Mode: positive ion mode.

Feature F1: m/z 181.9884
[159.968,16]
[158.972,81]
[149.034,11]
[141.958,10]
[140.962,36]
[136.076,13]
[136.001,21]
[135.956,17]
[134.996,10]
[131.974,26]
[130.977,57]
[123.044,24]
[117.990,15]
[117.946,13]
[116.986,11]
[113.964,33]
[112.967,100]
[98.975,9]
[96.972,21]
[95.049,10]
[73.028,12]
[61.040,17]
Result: Reads as inorganic or metal-containing ion. A better scan would help confirm this. (p = 0.78). Elutes at 15 s.

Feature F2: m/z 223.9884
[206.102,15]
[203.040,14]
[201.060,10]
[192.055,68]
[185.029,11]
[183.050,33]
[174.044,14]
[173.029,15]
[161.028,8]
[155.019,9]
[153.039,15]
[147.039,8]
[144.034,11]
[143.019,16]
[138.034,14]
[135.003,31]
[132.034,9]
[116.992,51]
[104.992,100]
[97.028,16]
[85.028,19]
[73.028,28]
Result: Reads as inorganic or metal-containing ion. A better scan would help confirm this. (p = 0.78). Elutes at 14 s.

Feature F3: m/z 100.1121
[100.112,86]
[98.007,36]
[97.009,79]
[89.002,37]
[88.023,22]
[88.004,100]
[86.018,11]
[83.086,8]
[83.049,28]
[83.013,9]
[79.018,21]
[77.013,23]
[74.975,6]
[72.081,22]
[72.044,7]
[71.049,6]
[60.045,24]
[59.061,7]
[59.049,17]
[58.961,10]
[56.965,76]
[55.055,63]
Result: Ion C6H14N+, likely [M+H]+ of C6H13N; structure open. Some main peaks are unassigned, so the spectrum may be mixed. Elutes at 14 s.

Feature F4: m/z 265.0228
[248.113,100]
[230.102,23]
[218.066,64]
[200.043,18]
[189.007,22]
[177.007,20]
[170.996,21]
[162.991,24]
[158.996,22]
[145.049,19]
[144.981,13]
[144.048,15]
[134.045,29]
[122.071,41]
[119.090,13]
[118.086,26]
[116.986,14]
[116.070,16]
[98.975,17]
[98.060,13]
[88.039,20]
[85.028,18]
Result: Probably not a sample metabolite as such: calcium adduct ion, CaC7H13O8+. A better scan would help confirm this. (p = 0.95). Elutes at 18 s.

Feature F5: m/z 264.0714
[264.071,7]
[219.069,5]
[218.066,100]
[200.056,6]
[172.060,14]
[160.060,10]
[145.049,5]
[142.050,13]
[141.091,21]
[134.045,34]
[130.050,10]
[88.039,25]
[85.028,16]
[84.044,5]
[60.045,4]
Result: [M+H]+ of C9H13NO8; best candidate, uncertain: 2-[bis(carboxymethyl)amino]pentanedioic acid, O=C(O)CCC(C(=O)O)N(CC(=O)O)CC(=O)O. (p = 0.51). Elutes at 21 s.
Peak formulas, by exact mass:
- m/z 60.045 C2H6NO+
- m/z 84.044 C4H6NO+
- m/z 85.028 C4H5O2+
- m/z 88.039 C3H6NO2+
- m/z 130.050 C5H8NO3+
- m/z 134.045 C4H8NO4+
- m/z 142.050 C6H8NO3+
- m/z 145.049 C6H9O4+
- m/z 160.060 C6H10NO4+
- m/z 172.060 C7H10NO4+
- m/z 200.056 C8H10NO5+
- m/z 218.066 C8H12NO6+
- m/z 264.071 precursor
Ranked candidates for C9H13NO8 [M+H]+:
- 2-[bis(carboxymethyl)amino]pentanedioic acid, O=C(O)CCC(C(=O)O)N(CC(=O)O)CC(=O)O, p=0.51
- 2-[bis(formyloxymethyl)amino]pentanedioic acid, O=COCN(COC=O)C(CCC(=O)O)C(=O)O, p=0.05
- other, p=0.44

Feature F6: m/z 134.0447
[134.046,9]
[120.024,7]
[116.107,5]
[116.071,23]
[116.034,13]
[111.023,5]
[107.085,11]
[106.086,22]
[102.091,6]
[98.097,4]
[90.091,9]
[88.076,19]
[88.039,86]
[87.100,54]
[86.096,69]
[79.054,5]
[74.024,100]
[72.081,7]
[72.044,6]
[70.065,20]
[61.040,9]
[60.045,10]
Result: [M+H]+ of C4H7NO4; a weak lead is Aspartic acid, NC(CC(=O)O)C(=O)O or something close to it. Elutes at 20 s.

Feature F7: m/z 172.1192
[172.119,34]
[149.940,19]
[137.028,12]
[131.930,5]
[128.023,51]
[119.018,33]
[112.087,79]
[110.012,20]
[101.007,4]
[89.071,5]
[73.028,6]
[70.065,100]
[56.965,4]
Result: Ion C6H14N5O+, likely [M+H]+ of C6H13N5O; structure open. A better scan would help confirm this. (p = 0.72). Elutes at 17 s.
Peak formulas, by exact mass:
- m/z 70.065 C4H8N+
- m/z 89.071 C3H9N2O+
- m/z 112.087 C5H10N3+
- m/z 172.119 precursor

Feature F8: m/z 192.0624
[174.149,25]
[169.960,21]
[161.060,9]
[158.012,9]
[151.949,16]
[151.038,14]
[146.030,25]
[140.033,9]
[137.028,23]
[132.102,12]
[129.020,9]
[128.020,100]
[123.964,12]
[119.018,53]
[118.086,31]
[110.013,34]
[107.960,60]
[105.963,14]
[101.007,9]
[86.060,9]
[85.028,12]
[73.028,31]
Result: Small ions: 86.060 C4H8NO+, 85.028 C4H5O2+, 73.028 C3H5O2+. No confident formula. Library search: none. Elutes at 16 s.

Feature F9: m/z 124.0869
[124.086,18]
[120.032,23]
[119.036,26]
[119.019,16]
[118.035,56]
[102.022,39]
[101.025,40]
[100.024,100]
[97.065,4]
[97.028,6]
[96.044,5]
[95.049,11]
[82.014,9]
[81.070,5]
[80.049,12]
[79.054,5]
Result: Tentative composition C6H10N3+. This spectrum alone may not be enough to confirm it. Some main peaks are unassigned, so the spectrum may be mixed. Elutes at 14 s.

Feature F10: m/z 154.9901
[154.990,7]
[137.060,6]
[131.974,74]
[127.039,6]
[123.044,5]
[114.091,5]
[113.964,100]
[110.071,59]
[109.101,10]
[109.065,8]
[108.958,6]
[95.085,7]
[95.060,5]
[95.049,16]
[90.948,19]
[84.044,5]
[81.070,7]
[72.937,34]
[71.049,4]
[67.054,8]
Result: Probably not a sample metabolite as such: iron adduct ion, FeC4H7N2O+. (p = 0.95). Elutes at 18 s.

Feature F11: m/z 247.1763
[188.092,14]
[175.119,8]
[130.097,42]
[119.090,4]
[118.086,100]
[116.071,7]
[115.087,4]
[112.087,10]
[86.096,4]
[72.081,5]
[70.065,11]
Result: Small ions: 130.097 C5H12N3O+, 118.086 C5H12NO2+, 116.071 C5H10NO2+, 112.087 C5H10N3+, 70.065 C4H8N+. Formula candidates: C10H23N4O3+, score 0.31. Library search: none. Elutes at 18 s.

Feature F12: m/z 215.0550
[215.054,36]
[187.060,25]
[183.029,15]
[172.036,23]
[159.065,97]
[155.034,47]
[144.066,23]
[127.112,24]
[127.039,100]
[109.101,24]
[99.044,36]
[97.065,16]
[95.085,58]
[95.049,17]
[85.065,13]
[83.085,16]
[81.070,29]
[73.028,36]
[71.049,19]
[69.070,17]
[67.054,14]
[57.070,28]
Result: Ion C9H11O6+, likely [M+H]+ of C9H10O6; structure open. (p = 0.75). Elutes at 12 s.
Peak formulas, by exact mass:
- m/z 67.054 C5H7+
- m/z 69.070 C5H9+
- m/z 71.049 C4H7O+
- m/z 73.028 C3H5O2+
- m/z 81.070 C6H9+
- m/z 83.085 C6H11+
- m/z 85.065 C5H9O+
- m/z 95.049 C6H7O+
- m/z 97.065 C6H9O+
- m/z 99.044 C5H7O2+
- m/z 127.039 C6H7O3+
- m/z 155.034 C7H7O4+
- m/z 159.065 C7H11O4+
- m/z 172.036 C7H8O5+•
- m/z 183.029 C8H7O5+
- m/z 187.060 C8H11O5+
- m/z 215.054 precursor

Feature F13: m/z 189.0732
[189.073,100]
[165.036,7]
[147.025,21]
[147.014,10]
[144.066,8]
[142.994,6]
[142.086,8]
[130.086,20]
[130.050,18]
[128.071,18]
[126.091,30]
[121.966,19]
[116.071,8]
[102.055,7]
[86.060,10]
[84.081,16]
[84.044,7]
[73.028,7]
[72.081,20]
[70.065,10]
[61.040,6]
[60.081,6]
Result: Losses from the precursor: C3H6 to 147.025. Small ions: 144.066 C6H10NO3+, 130.050 C5H8NO3+, 116.071 C5H10NO2+, 86.060 C4H8NO+, 84.081 C5H10N+, 84.044 C4H6NO+, 70.065 C4H8N+. Commonly read as 84.081 (lysine or pipecolate immonium), 84.044 (glutamate or glutamine fragment), 70.065 (proline immonium), though other structures fit. No confident formula. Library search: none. Elutes at 16 s.

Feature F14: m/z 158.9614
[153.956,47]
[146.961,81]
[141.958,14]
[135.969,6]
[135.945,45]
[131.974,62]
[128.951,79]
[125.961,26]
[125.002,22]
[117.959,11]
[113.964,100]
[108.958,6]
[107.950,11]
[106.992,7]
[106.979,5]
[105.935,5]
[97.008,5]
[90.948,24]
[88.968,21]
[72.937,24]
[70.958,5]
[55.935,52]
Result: Reads as inorganic or metal-containing ion. (p = 0.80). Elutes at 14 s.

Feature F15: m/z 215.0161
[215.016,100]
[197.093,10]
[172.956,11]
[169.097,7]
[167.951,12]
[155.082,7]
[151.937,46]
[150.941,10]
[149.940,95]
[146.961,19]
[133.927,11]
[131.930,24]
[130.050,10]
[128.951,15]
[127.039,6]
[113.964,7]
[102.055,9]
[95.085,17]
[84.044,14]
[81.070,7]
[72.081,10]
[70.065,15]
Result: No confident formula. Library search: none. Elutes at 19 s.

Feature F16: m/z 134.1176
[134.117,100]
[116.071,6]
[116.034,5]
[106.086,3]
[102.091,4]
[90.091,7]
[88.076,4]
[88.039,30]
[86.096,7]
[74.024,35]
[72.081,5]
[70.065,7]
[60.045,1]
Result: Tentative composition C6H16NO2+. Elutes at 17 s.

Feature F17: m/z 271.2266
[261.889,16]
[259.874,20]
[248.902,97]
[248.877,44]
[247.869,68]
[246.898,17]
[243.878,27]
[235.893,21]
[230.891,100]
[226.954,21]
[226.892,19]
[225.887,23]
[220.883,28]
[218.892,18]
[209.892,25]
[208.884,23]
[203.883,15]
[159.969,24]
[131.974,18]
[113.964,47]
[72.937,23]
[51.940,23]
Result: Composition C16H31O3+; not identified further. A better scan would help confirm this. Some main peaks are unassigned, so the spectrum may be mixed. Elutes at 13 s.

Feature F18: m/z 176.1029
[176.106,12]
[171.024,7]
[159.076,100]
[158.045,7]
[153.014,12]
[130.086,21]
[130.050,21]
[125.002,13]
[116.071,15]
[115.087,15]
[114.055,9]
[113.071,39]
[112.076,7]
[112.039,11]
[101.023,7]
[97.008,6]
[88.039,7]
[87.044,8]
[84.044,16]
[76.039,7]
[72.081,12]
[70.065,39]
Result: [M+H]+ of C6H13N3O3, probably Citrulline, NC(=O)NCCCC(N)C(=O)O. (p = 0.82). Elutes at 19 s.
Peak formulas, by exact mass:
- m/z 70.065 C4H8N+
- m/z 72.081 C4H10N+
- m/z 76.039 C2H6NO2+
- m/z 84.044 C4H6NO+
- m/z 87.044 C4H7O2+
- m/z 88.039 C3H6NO2+
- m/z 101.023 C4H5O3+
- m/z 112.039 C5H6NO2+
- m/z 113.071 C5H9N2O+
- m/z 114.055 C5H8NO2+
- m/z 115.087 C5H11N2O+
- m/z 116.071 C5H10NO2+ (piece *CCCC(N)C(=O)O)
- m/z 130.050 C5H8NO3+
- m/z 159.076 C6H11N2O3+
Ranked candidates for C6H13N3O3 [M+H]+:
- Citrulline, NC(=O)NCCCC(N)C(=O)O, p=0.82
- other, p=0.18

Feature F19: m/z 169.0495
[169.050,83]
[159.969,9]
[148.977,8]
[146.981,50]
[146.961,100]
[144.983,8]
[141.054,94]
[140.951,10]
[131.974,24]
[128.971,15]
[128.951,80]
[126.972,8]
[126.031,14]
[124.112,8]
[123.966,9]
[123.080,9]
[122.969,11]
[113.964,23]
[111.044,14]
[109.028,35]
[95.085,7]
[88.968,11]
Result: Ion C8H9O4+, likely [M+H]+ of C8H8O4; structure open. Some main peaks are unassigned, so the spectrum may be mixed. Elutes at 13 s.

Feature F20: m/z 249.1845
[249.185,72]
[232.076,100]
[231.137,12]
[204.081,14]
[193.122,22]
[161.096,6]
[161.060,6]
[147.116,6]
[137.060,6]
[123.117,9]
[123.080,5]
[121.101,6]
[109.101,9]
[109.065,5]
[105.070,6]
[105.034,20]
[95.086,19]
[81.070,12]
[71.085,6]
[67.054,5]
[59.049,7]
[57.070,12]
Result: Ion C16H25O2+, likely [M+H]+ of C16H24O2; structure open. Elutes at 12 s.

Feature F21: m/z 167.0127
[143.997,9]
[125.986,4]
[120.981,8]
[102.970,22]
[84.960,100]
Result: Reads as inorganic or metal-containing ion. (p = 0.80). Elutes at 15 s.

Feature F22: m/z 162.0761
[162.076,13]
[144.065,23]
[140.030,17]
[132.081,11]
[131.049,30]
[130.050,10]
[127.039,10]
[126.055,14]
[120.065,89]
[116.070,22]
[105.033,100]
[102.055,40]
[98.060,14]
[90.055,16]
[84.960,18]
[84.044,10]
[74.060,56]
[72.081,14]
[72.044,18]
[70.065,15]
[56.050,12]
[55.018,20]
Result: Ion C6H12NO4+, likely [M+H]+ of C6H11NO4; structure open. (p = 0.97). Elutes at 21 s.
Peak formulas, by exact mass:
- m/z 55.018 C3H3O+
- m/z 56.050 C3H6N+
- m/z 70.065 C4H8N+
- m/z 72.044 C3H6NO+
- m/z 72.081 C4H10N+
- m/z 74.060 C3H8NO+
- m/z 84.044 C4H6NO+
- m/z 90.055 C3H8NO2+
- m/z 98.060 C5H8NO+
- m/z 102.055 C4H8NO2+
- m/z 116.070 C5H10NO2+
- m/z 120.065 C4H10NO3+
- m/z 126.055 C6H8NO2+
- m/z 127.039 C6H7O3+
- m/z 130.050 C5H8NO3+
- m/z 144.065 C6H10NO3+
- m/z 162.076 precursor

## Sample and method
MS platform: Q Exactive
Study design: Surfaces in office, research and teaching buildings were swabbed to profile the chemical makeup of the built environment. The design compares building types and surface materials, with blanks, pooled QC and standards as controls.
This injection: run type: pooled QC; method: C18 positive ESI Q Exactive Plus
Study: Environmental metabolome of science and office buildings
